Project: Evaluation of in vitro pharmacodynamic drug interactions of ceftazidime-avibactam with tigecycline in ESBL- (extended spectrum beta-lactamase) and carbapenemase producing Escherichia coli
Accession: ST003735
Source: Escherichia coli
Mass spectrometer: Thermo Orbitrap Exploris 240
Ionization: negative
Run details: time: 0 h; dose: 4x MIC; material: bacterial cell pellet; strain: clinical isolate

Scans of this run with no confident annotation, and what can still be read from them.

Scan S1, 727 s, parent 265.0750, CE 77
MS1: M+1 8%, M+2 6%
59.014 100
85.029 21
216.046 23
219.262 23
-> C10H17O6S-; most likely C10H18O6S as [M-H]-. No structure assigned. A better scan would help confirm this.
Annotated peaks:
  59.014 C2H3O2-
  85.029 C4H5O2-
  216.046 C9H12O4S-•

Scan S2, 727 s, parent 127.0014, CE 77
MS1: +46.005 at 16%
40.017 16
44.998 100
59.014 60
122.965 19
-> Likely salt cluster ion: C3H4O4Na-.

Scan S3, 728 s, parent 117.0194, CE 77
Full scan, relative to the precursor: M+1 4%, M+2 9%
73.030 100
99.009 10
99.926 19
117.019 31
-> Tentatively Succinic acid, O=C(O)CCC(=O)O (C4H6O4, [M-H]-).
Annotated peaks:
  73.030 C3H5O2- loss of CO2
  99.009 C4H3O3- loss of H2O
  117.019 C4H5O4- (precursor)
Chance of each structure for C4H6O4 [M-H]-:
  Succinic acid, O=C(O)CCC(=O)O: 0.60
  other: 0.40

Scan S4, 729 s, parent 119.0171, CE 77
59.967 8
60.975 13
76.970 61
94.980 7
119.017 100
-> Best ion formula, uncertain: C4H7O2S-. Class: Sulfonyls.
Annotated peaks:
  60.975 CHOS- loss of C3H6O
  76.970 CHO2S- loss of C3H6
  119.017 C4H7O2S- (precursor)

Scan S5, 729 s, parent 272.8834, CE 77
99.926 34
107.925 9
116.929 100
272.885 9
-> Reads as inorganic or metal-containing ion. A better scan would help confirm this.

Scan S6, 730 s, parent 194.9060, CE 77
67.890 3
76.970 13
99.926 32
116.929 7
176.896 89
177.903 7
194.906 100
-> Reads as inorganic or metal-containing ion.

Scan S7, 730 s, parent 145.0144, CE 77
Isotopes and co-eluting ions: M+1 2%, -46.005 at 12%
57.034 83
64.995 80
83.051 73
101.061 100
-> Composition C5H5O5-; not identified further. Much of the strong signal is not assigned to this ion.

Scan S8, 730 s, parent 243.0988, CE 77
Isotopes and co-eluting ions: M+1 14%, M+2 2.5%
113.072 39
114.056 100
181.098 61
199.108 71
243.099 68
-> [M-H]- of C10H16N2O5; a weak lead is Prolylglutamic acid, O=C(O)CCC(NC(=O)C1CCCN1)C(=O)O or something close to it.
Annotated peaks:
  113.072 C5H9N2O-
  114.056 C5H8NO2-
  181.098 C9H13N2O2- loss of CH2O3
  243.099 C10H15N2O5- (precursor)
Chance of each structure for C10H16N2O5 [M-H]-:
  Prolylglutamic acid, O=C(O)CCC(NC(=O)C1CCCN1)C(=O)O: 0.54
  other: 0.46

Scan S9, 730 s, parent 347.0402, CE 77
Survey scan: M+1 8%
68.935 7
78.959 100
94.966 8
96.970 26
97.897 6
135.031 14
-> Likely Inosine-5'-monophosphate, O=c1nc[nH]c2c1ncn2C1OC(COP(=O)(O)O)C(O)C1O (C10H13N4O8P, [M-H]-). Class: Purine nucleotides.
Annotated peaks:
  78.959 O3P- metaphosphate
  96.970 H2O4P- dihydrogen phosphate
  135.031 C5H3N4O- (*n1cnc2c(=O)nc[nH]c21)
Chance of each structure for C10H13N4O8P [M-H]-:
  Inosine-5'-monophosphate, O=c1nc[nH]c2c1ncn2C1OC(COP(=O)(O)O)C(O)C1O: 0.90
  other: 0.10

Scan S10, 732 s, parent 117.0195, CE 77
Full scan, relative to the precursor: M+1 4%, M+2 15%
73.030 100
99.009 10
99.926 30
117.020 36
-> Tentatively Succinic acid, O=C(O)CCC(=O)O (C4H6O4, [M-H]-).
Annotated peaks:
  73.030 C3H5O2- loss of CO2
  99.009 C4H3O3- loss of H2O
  117.020 C4H5O4- (precursor)
Chance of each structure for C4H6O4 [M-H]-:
  Succinic acid, O=C(O)CCC(=O)O: 0.60
  other: 0.40

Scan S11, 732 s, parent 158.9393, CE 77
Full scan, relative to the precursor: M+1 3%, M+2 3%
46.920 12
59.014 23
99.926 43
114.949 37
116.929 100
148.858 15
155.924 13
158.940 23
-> Reads as inorganic or metal-containing ion.

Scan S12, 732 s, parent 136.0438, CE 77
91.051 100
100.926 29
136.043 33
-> Best ion formula, uncertain: C4H10NO2S-. A better scan would help confirm this.

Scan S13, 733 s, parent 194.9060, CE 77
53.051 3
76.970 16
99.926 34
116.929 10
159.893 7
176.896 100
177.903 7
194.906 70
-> Reads as inorganic or metal-containing ion.

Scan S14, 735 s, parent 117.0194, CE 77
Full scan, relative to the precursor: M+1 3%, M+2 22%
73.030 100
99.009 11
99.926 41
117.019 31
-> Tentatively Succinic acid, O=C(O)CCC(=O)O (C4H6O4, [M-H]-).
Annotated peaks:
  73.030 C3H5O2- loss of CO2
  99.009 C4H3O3- loss of H2O
  117.019 C4H5O4- (precursor)
Chance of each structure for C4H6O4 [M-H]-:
  Succinic acid, O=C(O)CCC(=O)O: 0.60
  other: 0.40

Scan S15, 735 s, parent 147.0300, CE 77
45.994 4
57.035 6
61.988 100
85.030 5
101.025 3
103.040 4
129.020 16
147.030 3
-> Composition C5H7O5-; not identified further. Much of the strong signal is not assigned to this ion. The spectrum may be mixed.
